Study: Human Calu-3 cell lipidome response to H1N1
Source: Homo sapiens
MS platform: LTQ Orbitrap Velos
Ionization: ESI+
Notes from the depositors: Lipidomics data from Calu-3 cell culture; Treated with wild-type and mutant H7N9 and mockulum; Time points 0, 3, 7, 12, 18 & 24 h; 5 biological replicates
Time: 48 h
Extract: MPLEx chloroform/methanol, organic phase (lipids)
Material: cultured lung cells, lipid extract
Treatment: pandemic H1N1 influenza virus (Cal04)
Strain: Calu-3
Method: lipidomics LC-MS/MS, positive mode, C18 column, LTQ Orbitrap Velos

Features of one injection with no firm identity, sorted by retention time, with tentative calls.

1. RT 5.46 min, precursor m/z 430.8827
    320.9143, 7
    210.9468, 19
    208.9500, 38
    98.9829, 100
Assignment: Likely inorganic or metal-containing ion.

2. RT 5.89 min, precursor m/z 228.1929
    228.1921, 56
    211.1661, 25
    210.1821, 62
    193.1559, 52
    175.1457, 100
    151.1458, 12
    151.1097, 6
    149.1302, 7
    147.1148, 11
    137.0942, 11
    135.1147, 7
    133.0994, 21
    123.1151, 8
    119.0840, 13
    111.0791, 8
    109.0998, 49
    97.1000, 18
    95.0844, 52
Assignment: Mass differences fit NH3 to 211.1661, H2O to 210.1821, H2O + NH3 to 193.1559.

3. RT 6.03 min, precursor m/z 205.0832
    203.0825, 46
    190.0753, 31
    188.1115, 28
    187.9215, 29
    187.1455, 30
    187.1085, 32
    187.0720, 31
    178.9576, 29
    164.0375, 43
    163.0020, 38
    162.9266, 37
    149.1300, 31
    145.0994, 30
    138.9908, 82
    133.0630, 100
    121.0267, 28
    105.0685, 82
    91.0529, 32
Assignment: Ion formula probably C10H14NaO3+. This spectrum alone may not be enough to confirm it.

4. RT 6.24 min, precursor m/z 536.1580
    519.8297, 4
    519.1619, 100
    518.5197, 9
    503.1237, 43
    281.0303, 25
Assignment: Likely siloxane background ion. This scan alone may not settle the call.

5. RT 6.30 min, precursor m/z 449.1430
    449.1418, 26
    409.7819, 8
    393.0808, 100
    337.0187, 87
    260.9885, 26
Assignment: Mass differences fit C4H8 to 393.0808. Formula candidates: C22H25O10+ 0.62. If right, neutral C22H24O10, [M+H]+. Under C22H25O10+: fragment formulas: 393.0808 C18H17O10+, 337.0187 C14H9O10+, 260.9885 C8H5O10+.

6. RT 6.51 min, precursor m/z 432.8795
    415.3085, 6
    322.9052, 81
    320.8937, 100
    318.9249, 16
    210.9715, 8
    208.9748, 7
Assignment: Likely inorganic or metal-containing ion. This scan alone may not settle the call.

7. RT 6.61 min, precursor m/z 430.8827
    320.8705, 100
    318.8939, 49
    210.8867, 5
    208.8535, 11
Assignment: Likely inorganic or metal-containing ion. This scan alone may not settle the call.

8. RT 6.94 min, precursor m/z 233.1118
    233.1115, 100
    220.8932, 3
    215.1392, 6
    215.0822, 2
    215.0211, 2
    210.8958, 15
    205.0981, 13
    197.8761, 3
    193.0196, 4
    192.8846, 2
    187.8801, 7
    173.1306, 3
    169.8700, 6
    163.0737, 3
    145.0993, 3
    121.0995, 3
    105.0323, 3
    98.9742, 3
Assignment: Not annotated.

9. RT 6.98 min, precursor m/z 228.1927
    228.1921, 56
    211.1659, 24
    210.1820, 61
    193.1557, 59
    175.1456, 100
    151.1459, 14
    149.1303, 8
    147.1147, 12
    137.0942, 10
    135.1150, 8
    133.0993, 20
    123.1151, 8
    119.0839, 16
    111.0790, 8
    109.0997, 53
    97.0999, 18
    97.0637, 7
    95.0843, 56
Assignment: Mass differences fit NH3 to 211.1659, H2O to 210.1820, H2O + NH3 to 193.1557.

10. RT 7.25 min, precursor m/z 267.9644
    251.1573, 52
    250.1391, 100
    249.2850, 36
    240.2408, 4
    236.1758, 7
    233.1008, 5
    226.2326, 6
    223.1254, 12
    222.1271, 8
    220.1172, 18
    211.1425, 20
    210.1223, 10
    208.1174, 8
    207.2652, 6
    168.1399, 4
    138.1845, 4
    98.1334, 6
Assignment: Likely inorganic or metal-containing ion. This scan alone may not settle the call.

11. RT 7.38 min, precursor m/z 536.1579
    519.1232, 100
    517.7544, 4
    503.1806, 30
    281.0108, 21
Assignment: Likely siloxane background ion. This scan alone may not settle the call.

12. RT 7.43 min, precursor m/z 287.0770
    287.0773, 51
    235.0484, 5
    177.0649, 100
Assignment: Formula candidates: C13H11N4O4+ 0.29.

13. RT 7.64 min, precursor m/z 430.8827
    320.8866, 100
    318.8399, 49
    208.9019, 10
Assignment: Likely inorganic or metal-containing ion.

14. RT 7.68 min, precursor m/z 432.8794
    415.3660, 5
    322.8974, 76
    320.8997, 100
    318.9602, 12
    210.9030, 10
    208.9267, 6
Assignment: Likely inorganic or metal-containing ion.

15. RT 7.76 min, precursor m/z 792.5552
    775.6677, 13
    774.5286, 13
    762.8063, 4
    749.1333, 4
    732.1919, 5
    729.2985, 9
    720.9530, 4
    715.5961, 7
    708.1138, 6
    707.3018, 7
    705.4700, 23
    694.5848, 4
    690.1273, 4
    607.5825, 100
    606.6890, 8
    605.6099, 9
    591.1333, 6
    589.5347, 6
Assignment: Ion formula probably C45H79NO8P+.
Peak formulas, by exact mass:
  607.5825 C43H75O+
  705.4700 C40H68NO7P+•
